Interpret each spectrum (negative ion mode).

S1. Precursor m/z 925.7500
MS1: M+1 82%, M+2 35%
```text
109.1188 (1)
115.8537 (2)
119.0114 (2)
122.8432 (2)
141.8274 (2)
171.1016 (4)
195.7759 (2)
211.1326 (6) C12H19O3-
221.8116 (2)
252.2858 (3)
275.9096 (2)
281.2468 (61) C18H33O2-
293.2106 (17) C18H29O3-
311.2209 (82) C18H31O4-
329.2309 (6) C18H33O5-
349.2675 (2)
365.1317 (3)
593.4755 (100) C36H65O6-
614.6555 (3)
650.3245 (3)
686.9977 (2)
895.0300 (3)
```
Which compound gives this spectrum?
Best ion formula, uncertain: C58H101O8-. Retention 3.3 min. Collision energy 35.

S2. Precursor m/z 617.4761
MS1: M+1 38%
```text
167.1072 (5) C10H15O2-
171.1017 (11) C9H15O3-
185.1175 (4) C10H17O3-
185.9818 (3)
197.1172 (4) C11H17O3-
211.1332 (4) C12H19O3-
237.1494 (4) C14H21O3-
253.2165 (3) C16H29O2-
279.2315 (19) C18H31O2-
281.2471 (32) C18H33O2-
291.1962 (4) C18H27O3-
293.2100 (10) C18H29O3-
305.2472 (36) C20H33O2-
309.2065 (4) C18H29O4-
311.2213 (58) C18H31O4-
313.2372 (5) C18H33O4-
317.2106 (10) C20H29O3-
319.2267 (6) C20H31O3-
329.2322 (4) C18H33O5-
335.2209 (31) C20H31O4-
337.2368 (32) C20H33O4-
363.2517 (9) C22H35O4-
480.2957 (7)
481.2978 (23)
571.3477 (19)
571.4331 (7) C36H59O5-
579.4583 (6) C35H63O6-
617.4764 (100) precursor
```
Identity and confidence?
Tentatively the lipid FA 36:5;O2 (C36H62O4, [M+CH3COO]-). Another ion of the same compound would help confirm this. (p = 0.63). Retention 3.3 min. Collision energy 35.

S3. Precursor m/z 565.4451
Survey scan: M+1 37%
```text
141.0914 (6) C8H13O2-
151.1457 (5)
153.0905 (4) C9H13O2-
157.0860 (6) C8H13O3-
158.9727 (4)
164.8542 (5)
171.1018 (29) C9H15O3-
183.1017 (11) C10H15O3-
201.1123 (6) C10H17O4-
204.0952 (4)
225.1850 (16) C14H25O2-
253.2161 (80) C16H29O2-
255.2318 (19) C16H31O2-
265.1799 (12) C16H25O3-
279.2319 (11) C18H31O2-
281.2473 (71) C18H33O2-
283.1902 (86) C16H27O4-
285.2055 (10) C16H29O4-
291.1956 (11) C18H27O3-
293.2107 (24) C18H29O3-
309.2054 (20) C18H29O4-
311.2212 (100) C18H31O4-
329.2322 (11) C18H33O5-
405.3651 (4)
519.4043 (22) C32H55O5-
565.4457 (89) precursor
```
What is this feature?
Best ion formula, uncertain: C34H61O6-. Another ion of the same compound would help confirm this. (p = 0.80). Retention 3.3 min. Collision energy 35.

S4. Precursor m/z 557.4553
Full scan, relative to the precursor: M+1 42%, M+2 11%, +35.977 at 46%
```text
85.0513 (1)
113.8883 (1)
133.0130 (1)
184.9187 (1)
237.1020 (1)
247.2755 (1)
278.2238 (1)
379.8813 (1)
495.4557 (2) C35H59O-
539.4446 (6) C36H59O3-
557.4550 (100) precursor
```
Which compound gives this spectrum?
Tentatively the lipid FA 36:5;O2 (C36H62O4, [M-H]-). This scan alone may not settle the call. (p = 0.66). Retention 3.3 min. Collision energy 35.

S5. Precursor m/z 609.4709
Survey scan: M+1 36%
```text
125.0967 (2)
137.0965 (2)
155.1074 (1)
157.0865 (2)
171.1019 (8) C9H15O3-
181.1228 (1)
185.1175 (3)
197.1174 (6) C11H17O3-
201.1124 (5) C10H17O4-
209.1174 (7) C12H17O3-
213.1119 (2)
223.1328 (1)
227.1278 (3)
247.2049 (2)
263.2007 (1)
273.1849 (1)
279.2325 (1)
281.2471 (34) C18H33O2-
282.2507 (1)
291.1953 (14) C18H27O3-
309.2054 (10) C18H29O4-
327.2159 (100) C18H31O5-
327.2396 (2)
345.2265 (22) C18H33O6-
425.6744 (1)
447.3461 (5) C28H47O4-
573.4448 (1)
609.4706 (58) precursor
```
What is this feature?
Best ion formula, uncertain: C36H65O7-. (p = 0.81). Retention 3.3 min. Collision energy 35.

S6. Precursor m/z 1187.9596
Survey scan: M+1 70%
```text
139.1120 (1)
171.1019 (2)
181.1224 (2)
183.1382 (2)
193.1223 (2)
197.1174 (2)
199.1328 (1)
211.1328 (10) C12H19O3-
281.2469 (55) C18H33O2-
293.2108 (9) C18H29O3-
311.2210 (87) C18H31O4-
329.2317 (6) C18H33O5-
456.8311 (1)
593.4755 (100)
594.4793 (2)
656.1059 (1)
720.8674 (1)
1009.0337 (1)
```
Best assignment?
Ion formula C72H131O12-; adduct and structure open. Another ion of the same compound would help confirm this. (p = 0.93). Retention 3.4 min. Collision energy 35.

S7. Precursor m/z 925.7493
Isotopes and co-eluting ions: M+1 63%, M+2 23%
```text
113.0947 (2)
116.1160 (2)
129.0916 (2)
129.1607 (2)
171.1018 (3)
211.1326 (7) C12H19O3-
281.2471 (54) C18H33O2-
293.2105 (11) C18H29O3-
311.2211 (88) C18H31O4-
313.2359 (3)
329.2310 (5) C18H33O5-
375.3148 (2)
446.3763 (2)
459.6519 (3)
482.9015 (2)
593.4760 (100) C36H65O6-
615.4597 (7) C38H63O6-
```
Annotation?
Best ion formula, uncertain: C58H101O8-. Retention 3.4 min. Collision energy 35.

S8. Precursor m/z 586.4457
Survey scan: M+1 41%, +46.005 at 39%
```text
80.9272 (1)
108.0499 (1)
176.9469 (1)
203.1301 (1)
260.2007 (3)
281.2466 (4) C18H33O2-
286.1800 (15) C18H24NO2-
304.1904 (100) C18H26NO3-
433.6878 (1)
454.7765 (1)
480.2958 (4)
540.3526 (4)
540.4160 (2)
544.5001 (1)
581.7930 (1)
586.4423 (2) precursor
```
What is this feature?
C36H60NO5-; most likely C36H61NO5 as [M-H]-. No structure assigned. (p = 0.86). Retention 3.4 min. Collision energy 35.

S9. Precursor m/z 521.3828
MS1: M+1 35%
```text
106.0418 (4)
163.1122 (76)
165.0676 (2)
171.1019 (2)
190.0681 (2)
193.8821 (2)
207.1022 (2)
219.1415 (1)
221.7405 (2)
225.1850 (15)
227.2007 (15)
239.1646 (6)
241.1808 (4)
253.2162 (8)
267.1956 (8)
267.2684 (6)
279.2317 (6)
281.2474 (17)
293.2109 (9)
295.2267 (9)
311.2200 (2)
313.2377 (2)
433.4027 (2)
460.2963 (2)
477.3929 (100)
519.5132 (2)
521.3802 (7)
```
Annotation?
Neutral losses: CO2 to 477.3929. Candidate ion formulas, none certain: C31H53O6- (score 0.67, explains 98%). If right, neutral C31H54O6, [M-H]-. If C31H53O6-: assigned ions: 477.3929 C30H53O4-, 295.2267 C18H31O3-, 293.2109 C18H29O3-, 281.2474 C18H33O2-, 279.2317 C18H31O2-, 267.2684 C18H35O-, 267.1956 C16H27O3-, 253.2162 C16H29O2-, 239.1646 C14H23O3-, 227.2007 C14H27O2-, 225.1850 C14H25O2-, 163.1122 C11H15O-. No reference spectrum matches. Retention 3.3 min. Collision energy 35.

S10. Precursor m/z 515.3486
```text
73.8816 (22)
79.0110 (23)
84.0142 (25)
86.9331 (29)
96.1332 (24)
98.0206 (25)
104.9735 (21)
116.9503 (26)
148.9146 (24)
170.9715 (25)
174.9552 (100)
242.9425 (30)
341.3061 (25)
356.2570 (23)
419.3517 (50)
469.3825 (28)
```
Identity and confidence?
Best ion formula, uncertain: C29H52ClO5-. Another ion of the same compound would help confirm this. Much of the strong signal is not assigned to this ion. Retention 3.4 min. Collision energy 35.

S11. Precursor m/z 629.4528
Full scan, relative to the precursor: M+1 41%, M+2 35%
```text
139.1122 (1)
171.1018 (3)
193.1225 (2)
197.1172 (2)
199.1328 (1)
211.1329 (10) C12H19O3-
279.2317 (2)
281.2472 (57) C18H33O2-
293.2109 (13) C18H29O3-
311.2212 (94) C18H31O4-
313.2366 (1)
329.2316 (5) C18H33O5-
591.4606 (3)
593.4763 (100) C36H65O6-
```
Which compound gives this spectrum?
Best ion formula, uncertain: C36H66ClO6-. (p = 0.64). Retention 3.3 min. Collision energy 35.

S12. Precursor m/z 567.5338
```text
129.0914 (1)
139.1119 (1)
171.1018 (11) C9H15O3-
181.1225 (2)
185.1175 (2)
197.1171 (3)
199.1329 (2)
201.1123 (2)
211.1328 (8) C12H19O3-
253.2160 (7) C16H29O2-
255.2316 (50) C16H31O2-
267.1952 (6) C16H27O3-
275.2005 (2)
281.2471 (9) C18H33O2-
283.2628 (47) C18H35O2-
285.2057 (18) C16H29O4-
293.2108 (11)
295.2263 (2)
299.2575 (1)
311.2212 (100)
313.2368 (16) C18H33O4-
329.2318 (5)
521.4191 (1)
```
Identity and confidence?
Best ion formula, uncertain: C36H71O4-. (p = 0.63) The spectrum may be mixed. Retention 3.4 min. Collision energy 35.

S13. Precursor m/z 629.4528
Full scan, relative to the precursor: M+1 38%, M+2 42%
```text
76.9985 (1)
171.1022 (3)
188.9275 (2)
191.8508 (2)
197.1176 (2)
211.1329 (11) C12H19O3-
281.2473 (47) C18H33O2-
291.1963 (3)
293.2109 (8) C18H29O3-
311.2213 (79) C18H31O4-
329.2316 (5) C18H33O5-
336.8983 (2)
344.8902 (2)
446.3397 (2)
463.7767 (2)
593.4194 (2)
593.4761 (100) C36H65O6-
616.3671 (2)
```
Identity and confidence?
Best ion formula, uncertain: C36H66ClO6-. (p = 0.64). Retention 3.4 min. Collision energy 35.

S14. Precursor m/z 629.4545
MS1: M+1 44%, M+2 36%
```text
139.1122 (2)
171.1018 (6) C9H15O3-
193.1224 (2)
197.1170 (1)
211.1329 (6) C12H19O3-
279.2318 (3)
281.2472 (50) C18H33O2-
293.2108 (13) C18H29O3-
309.2054 (1)
311.2212 (78) C18H31O4-
329.2317 (6) C18H33O5-
591.4603 (5)
593.4760 (100) C36H65O6-
```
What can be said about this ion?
Best ion formula, uncertain: C36H66ClO6-. (p = 0.64). Retention 3.3 min. Collision energy 35.

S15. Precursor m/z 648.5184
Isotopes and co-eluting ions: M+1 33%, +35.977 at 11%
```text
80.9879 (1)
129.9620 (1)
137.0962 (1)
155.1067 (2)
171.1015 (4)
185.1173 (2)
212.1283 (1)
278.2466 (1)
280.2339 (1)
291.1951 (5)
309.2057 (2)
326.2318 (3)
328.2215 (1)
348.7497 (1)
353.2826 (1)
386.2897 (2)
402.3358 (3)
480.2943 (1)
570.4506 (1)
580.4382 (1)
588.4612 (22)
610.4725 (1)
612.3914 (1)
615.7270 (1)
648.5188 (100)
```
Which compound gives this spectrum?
Candidate ion formulas, none certain: C39H70NO6- (score 0.75, explains 80%). If right, neutral C39H71NO6, [M-H]-. If C39H70NO6-: fragment formulas: 588.4612 C36H62NO5-, 570.4506 C36H60NO4-, 402.3358 C26H44NO2-, 386.2897 C21H40NO5-, 326.2318 C18H32NO4-, 309.2057 C18H29O4-, 291.1951 C18H27O3-, 278.2466 C18H32NO-, 212.1283 C11H18NO3-, 185.1173 C10H17O3-, 171.1015 C9H15O3-, 155.1067 C9H15O2-, 137.0962 C9H13O-. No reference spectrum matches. Retention 3.3 min. Collision energy 35.

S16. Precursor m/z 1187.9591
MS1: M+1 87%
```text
120.9438 (1)
128.0536 (1)
139.1122 (3)
154.8892 (1)
171.1015 (7) C9H15O3-
193.1221 (2)
211.1330 (5) C12H19O3-
223.1063 (2)
279.2321 (3)
281.2469 (62) C18H33O2-
293.2108 (18) C18H29O3-
294.1904 (2)
311.2210 (89) C18H31O4-
311.7561 (2)
312.2022 (2)
312.2245 (4)
329.2315 (7) C18H33O5-
355.4143 (2)
592.4603 (3)
593.4758 (100)
594.4771 (3)
```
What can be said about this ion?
Ion formula C72H131O12-; adduct and structure open. Class: Fatty Acyls. Another ion of the same compound would help confirm this. (p = 0.98). Retention 3.3 min. Collision energy 35.

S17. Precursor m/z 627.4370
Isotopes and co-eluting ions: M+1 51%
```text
76.0264 (3)
88.9171 (2)
171.1016 (17) C9H15O3-
185.1181 (4)
201.1122 (5) C10H17O4-
209.1524 (2)
211.1325 (4) C12H19O3-
218.0762 (3)
222.0207 (2)
251.1635 (6) C15H23O3-
275.2013 (3)
279.2317 (40) C18H31O2-
281.2475 (15) C18H33O2-
287.8101 (2)
291.1949 (8) C18H27O3-
293.2107 (7) C18H29O3-
295.2272 (3)
295.2620 (3)
297.2450 (2)
309.2055 (19) C18H29O4-
311.2212 (70) C18H31O4-
329.2321 (3)
345.2265 (19) C18H33O6-
417.3135 (2)
480.4679 (3)
591.4608 (100) C36H63O6-
```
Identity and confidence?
C36H64ClO6-; most likely C36H64O6 as [M+Cl]-. No structure assigned. Class: Fatty Acyls. Another ion of the same compound would help confirm this. (p = 0.86). Retention 3.3 min. Collision energy 35.

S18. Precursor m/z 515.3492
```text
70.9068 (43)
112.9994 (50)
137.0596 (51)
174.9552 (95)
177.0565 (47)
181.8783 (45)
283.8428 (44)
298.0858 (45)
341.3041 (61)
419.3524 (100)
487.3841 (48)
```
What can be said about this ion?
Best ion formula, uncertain: C29H52ClO5-. Another ion of the same compound would help confirm this. Much of the strong signal is not assigned to this ion. Retention 3.4 min. Collision energy 35.

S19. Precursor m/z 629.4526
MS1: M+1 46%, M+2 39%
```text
129.0914 (1)
171.1018 (3)
181.1223 (3)
183.1377 (1)
193.1224 (1)
197.1172 (3)
199.1330 (2)
211.1329 (11) C12H19O3-
275.2004 (2)
279.2316 (1)
281.2471 (49) C18H33O2-
293.2109 (9) C18H29O3-
311.2212 (87) C18H31O4-
313.2372 (2)
329.2317 (5) C18H33O5-
591.4611 (1)
593.4199 (1)
593.4761 (100) C36H65O6-
```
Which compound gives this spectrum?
Best ion formula, uncertain: C36H66ClO6-. (p = 0.64). Retention 3.4 min. Collision energy 35.

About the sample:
Organism: Homo sapiens
Mass spectrometer: Obitrap ID-X Tribrid
Sample metadata: decomposition stage: Skeletonised; material: tibial bone; method: HILIC, negative ESI, metabolomics; time: 872 days post-mortem; clinical group: deceased body donor
Project: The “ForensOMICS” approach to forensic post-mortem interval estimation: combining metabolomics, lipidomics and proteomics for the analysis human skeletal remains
